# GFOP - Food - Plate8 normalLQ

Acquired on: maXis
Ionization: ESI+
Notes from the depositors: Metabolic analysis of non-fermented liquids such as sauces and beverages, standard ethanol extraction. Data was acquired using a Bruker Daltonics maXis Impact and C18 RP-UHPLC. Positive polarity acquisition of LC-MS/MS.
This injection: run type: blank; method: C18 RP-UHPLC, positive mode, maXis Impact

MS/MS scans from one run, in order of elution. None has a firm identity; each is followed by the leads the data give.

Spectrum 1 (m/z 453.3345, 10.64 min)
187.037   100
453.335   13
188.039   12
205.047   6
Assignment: Best ion formula, uncertain: C28H46NaO3+. Estimated probability 0.58.
Candidates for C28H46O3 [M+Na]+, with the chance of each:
Cc1c(O)cc2c(c1C=O)OC(C)(CCCC(C)CCCC(C)CCCC(C)C)CC2 (0.11)
Cc1cc(O)c(C=O)c2c1OC(C)(CCCC(C)CCCC(C)CCCC(C)C)CC2 (0.10)
CC(=O)c1c(O)ccc2c1OC(C)(CCCC(C)CCCC(C)CCCC(C)C)CC2 (0.06)
CC(=O)c1cc2c(cc1O)OC(C)(CCCC(C)CCCC(C)CCCC(C)C)CC2 (0.04)
something else (0.69)

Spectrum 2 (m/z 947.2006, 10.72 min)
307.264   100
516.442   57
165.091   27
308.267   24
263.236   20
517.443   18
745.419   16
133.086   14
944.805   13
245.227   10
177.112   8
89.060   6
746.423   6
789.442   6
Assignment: Fragments with one fitting formula: 89.060 C4H9O2+.

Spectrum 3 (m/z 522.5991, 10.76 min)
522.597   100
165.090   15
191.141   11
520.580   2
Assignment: The ion is C36H76N+. A better scan would help confirm this.

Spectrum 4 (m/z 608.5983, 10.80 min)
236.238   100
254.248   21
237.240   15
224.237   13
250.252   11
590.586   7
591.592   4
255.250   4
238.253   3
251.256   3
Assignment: A weak lead: Cer 39:1;O2, C39H77NO3, [M+H]+. Estimated probability 0.66.

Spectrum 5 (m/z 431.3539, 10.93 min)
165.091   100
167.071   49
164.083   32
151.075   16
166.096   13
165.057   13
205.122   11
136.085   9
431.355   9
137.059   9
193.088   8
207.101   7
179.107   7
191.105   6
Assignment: Tentative formulas, best first: C28H47O3+, score 0.40.

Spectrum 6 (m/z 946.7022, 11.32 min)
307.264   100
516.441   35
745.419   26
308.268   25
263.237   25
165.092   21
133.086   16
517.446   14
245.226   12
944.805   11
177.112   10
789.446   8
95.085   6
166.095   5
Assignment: Fragments with one fitting formula: 95.085 C7H11+.

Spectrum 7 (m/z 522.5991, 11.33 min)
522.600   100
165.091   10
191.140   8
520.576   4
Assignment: Best ion formula, uncertain: C36H76N+.

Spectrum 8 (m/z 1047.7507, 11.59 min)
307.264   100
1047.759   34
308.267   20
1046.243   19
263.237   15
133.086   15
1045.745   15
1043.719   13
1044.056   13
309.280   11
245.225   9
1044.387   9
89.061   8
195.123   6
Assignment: Fragments with one fitting formula: 89.061 C4H9O2+.

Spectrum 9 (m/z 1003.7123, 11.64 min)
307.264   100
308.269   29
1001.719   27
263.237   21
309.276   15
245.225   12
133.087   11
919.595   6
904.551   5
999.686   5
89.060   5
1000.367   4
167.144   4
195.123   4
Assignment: Fragments with one fitting formula: 89.060 C4H9O2+.

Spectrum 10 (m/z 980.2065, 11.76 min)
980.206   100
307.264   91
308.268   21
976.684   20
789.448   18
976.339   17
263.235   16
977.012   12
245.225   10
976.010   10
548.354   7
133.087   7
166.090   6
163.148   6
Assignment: Fragments with one fitting formula: 163.148 C12H19+.

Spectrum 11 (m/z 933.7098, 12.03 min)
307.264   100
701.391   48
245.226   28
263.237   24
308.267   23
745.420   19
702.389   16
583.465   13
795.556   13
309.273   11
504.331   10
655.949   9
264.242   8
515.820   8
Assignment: No annotation.

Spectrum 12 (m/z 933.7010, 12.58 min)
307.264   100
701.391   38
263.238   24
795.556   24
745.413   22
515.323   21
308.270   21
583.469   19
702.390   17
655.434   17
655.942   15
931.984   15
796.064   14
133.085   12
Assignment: Unassigned.

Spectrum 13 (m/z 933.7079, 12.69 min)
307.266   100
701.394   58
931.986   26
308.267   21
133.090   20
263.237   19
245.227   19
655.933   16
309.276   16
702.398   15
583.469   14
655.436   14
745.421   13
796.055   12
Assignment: No confident match or formula.

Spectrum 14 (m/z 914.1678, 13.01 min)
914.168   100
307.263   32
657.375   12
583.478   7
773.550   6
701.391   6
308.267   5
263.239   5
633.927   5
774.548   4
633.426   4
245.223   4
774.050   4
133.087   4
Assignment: Unknown.

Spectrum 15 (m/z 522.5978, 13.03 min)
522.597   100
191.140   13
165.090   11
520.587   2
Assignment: The ion is C36H76N+. A better scan would help confirm this.

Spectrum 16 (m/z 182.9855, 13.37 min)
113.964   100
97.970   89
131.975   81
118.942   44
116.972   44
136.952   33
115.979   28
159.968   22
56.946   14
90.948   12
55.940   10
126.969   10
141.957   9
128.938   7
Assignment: Reads as inorganic or metal-containing ion. Estimated probability 0.80.
